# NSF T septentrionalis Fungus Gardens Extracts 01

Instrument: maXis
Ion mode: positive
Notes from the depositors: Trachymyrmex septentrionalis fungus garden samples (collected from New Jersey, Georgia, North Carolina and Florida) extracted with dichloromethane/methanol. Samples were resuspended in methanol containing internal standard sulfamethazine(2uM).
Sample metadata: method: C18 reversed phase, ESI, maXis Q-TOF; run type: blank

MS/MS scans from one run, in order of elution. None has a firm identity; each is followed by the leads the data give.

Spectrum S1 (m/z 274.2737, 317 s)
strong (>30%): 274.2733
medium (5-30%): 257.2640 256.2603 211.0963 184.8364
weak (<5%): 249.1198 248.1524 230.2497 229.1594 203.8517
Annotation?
Best ion formula, uncertain: C16H36NO2+.

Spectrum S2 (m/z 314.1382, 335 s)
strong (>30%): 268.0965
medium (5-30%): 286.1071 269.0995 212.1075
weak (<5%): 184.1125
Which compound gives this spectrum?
Likely Coumarin 314, CCOC(=O)c1cc2cc3c4c(c2oc1=O)CCCN4CCC3 (C18H19NO4, [M+H]+).
Fragment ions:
m/z 184.1125 C13H14N+ (C5H6O4 lost)
m/z 212.1075 C14H14NO+ (C4H6O3 lost)
m/z 268.0965 C16H14NO3+ (C2H6O lost)
m/z 286.1071 C16H16NO4+ (C2H4 lost)
Structure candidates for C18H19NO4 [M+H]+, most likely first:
Coumarin 314, CCOC(=O)c1cc2cc3c4c(c2oc1=O)CCCN4CCC3: 0.89
none of these: 0.11

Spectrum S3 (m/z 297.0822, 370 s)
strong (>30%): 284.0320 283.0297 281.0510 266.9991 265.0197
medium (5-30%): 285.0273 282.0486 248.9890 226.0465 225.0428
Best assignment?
Reads as siloxane background ion. This scan alone may not settle the call.

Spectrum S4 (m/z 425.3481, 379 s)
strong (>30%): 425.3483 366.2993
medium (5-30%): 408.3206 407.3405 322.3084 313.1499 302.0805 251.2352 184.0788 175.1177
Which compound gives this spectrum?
Best ion formula, uncertain: C23H45N4O3+.

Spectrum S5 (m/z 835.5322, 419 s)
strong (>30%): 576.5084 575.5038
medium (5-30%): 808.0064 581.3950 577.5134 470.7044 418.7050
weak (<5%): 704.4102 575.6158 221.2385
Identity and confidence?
C43H80O13P+; most likely C43H79O13P as [M+H]+. No structure assigned.
Fragment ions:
m/z 575.5038 C37H67O4+
m/z 581.3950 C33H58O6P+

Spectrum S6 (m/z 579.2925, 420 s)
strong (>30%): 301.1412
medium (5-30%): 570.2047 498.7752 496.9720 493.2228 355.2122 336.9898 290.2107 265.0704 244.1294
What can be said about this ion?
Best ion formula, uncertain: C32H44NaO8+.

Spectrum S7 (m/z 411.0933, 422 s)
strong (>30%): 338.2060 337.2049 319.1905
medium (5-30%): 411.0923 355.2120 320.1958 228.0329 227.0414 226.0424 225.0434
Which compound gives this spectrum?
Best ion formula, uncertain: C20H15F3N2NaO3+. This ion alone may not settle the call. Some main peaks are unassigned, so the spectrum may be mixed.

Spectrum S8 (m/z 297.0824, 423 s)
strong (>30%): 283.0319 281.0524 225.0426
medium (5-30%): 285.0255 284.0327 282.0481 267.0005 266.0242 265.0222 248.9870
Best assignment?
Reads as siloxane background ion. This scan alone may not settle the call.

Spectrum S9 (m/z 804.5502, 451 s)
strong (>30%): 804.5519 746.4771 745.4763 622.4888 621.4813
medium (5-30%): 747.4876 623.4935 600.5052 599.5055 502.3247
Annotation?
A weak lead: PC 36:4, C44H80NO8P, [M+Na]+.
Fragment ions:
m/z 502.3247 C24H50NNaO6P+
m/z 745.4763 C41H71NaO8P+ (C3H9N lost)
m/z 804.5519 C44H80NNaO8P+ precursor

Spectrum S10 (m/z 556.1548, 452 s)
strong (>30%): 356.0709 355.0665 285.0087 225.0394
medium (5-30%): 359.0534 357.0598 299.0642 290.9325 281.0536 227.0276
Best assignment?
Not annotated.

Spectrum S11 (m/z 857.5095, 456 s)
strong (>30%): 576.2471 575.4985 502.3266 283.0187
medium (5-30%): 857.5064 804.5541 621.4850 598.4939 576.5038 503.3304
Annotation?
A weak lead: PI 34:2, C43H79O13P, [M+Na]+. This scan alone may not settle the call.
Fragment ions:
m/z 283.0187 C6H13NaO9P+
m/z 575.4985 C35H68NaO4+
m/z 857.5064 C43H79NaO13P+ precursor

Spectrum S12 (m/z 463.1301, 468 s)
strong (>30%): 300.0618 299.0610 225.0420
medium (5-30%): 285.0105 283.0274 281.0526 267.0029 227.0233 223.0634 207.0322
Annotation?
No confident match or formula.

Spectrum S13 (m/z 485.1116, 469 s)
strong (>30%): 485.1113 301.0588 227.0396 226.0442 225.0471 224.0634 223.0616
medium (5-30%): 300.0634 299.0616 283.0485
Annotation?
Best ion formula, uncertain: C23H21F3N2NaO3S+. This ion alone may not settle the call.

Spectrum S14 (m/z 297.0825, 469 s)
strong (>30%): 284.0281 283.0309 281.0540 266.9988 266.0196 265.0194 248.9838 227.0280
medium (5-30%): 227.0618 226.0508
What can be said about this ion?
Reads as siloxane background ion. This scan alone may not settle the call.

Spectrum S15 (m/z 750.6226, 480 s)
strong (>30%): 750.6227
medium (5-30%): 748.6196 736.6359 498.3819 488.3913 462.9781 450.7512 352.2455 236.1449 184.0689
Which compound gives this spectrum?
Best ion formula, uncertain: C45H84NO7+.

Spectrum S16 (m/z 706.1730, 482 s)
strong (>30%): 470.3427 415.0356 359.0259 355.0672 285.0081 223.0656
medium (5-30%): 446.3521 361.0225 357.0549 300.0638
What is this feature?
Reads as siloxane background ion. This scan alone may not settle the call.

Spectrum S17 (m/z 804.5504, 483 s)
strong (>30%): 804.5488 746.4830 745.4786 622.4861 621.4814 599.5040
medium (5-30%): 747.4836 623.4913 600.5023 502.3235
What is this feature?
A weak lead: PC 36:4, C44H80NO8P, [M+Na]+.
Fragment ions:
m/z 599.5040 C39H67O4+
m/z 745.4786 C41H71NaO8P+ (C3H9N lost)
m/z 746.4830 C41H72NaO8P+•

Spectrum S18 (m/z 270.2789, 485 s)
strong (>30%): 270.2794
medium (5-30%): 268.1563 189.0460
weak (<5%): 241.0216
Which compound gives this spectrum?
Best ion formula, uncertain: C17H36NO+.

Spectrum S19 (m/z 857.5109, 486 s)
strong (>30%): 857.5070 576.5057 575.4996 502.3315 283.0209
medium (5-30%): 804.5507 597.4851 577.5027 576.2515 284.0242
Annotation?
A weak lead: PI 34:2, C43H79O13P, [M+Na]+.
Fragment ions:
m/z 575.4996 C35H68NaO4+
m/z 577.5027 C33H69O7+
m/z 857.5070 C43H79NaO13P+ precursor

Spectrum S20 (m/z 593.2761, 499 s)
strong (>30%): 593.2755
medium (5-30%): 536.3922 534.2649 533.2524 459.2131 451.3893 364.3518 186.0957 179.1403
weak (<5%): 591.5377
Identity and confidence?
Best ion formula, uncertain: C35H37N4O5+. This scan alone may not settle the call.

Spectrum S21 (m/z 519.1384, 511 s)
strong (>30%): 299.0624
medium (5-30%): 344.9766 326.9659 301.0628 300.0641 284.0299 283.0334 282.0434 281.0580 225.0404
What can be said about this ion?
Reads as siloxane background ion. This scan alone may not settle the call.

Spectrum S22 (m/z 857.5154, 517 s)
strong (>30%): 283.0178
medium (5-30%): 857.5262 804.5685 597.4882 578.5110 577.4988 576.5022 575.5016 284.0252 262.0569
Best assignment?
C43H79NaO13P+; most likely C43H79O13P as [M+Na]+. No structure assigned. Class: Glycerophospholipids.
Fragment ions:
m/z 283.0178 C6H13NaO9P+
m/z 577.4988 C40H65O2+
m/z 597.4882 C39H65O4+

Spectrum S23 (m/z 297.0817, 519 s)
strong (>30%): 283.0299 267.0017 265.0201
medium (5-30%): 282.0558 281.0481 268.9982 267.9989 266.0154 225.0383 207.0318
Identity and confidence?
Reads as siloxane background ion. This scan alone may not settle the call.

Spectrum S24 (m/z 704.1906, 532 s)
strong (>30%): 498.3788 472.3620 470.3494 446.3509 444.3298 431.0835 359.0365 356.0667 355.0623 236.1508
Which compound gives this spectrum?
Reads as siloxane background ion. This scan alone may not settle the call.

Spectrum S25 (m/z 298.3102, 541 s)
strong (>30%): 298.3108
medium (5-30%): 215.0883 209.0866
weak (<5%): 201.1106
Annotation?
The ion is C19H40NO+.

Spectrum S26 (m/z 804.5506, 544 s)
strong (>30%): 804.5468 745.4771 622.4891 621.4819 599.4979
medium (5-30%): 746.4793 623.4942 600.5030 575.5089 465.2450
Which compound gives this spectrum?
A weak lead: PC 36:4, C44H80NO8P, [M+Na]+.
Fragment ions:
m/z 599.4979 C37H68NaO4+
m/z 745.4771 C41H71NaO8P+ (C3H9N lost)
m/z 804.5468 C44H80NNaO8P+ precursor

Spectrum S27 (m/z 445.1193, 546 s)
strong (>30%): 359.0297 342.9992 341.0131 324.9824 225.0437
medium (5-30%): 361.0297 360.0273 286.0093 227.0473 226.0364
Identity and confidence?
Reads as siloxane background ion.

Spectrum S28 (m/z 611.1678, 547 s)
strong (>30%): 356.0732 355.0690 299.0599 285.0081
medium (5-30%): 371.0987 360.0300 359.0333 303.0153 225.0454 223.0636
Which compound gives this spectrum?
Reads as siloxane background ion.

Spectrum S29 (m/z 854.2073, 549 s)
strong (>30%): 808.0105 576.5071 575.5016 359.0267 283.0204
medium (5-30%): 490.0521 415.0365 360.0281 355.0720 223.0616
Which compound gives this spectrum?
Reads as siloxane background ion. This scan alone may not settle the call.

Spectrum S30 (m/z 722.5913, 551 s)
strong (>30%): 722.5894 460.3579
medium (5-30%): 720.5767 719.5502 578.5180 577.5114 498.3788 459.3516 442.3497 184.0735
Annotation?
Best ion formula, uncertain: C43H80NO7+. This scan alone may not settle the call.
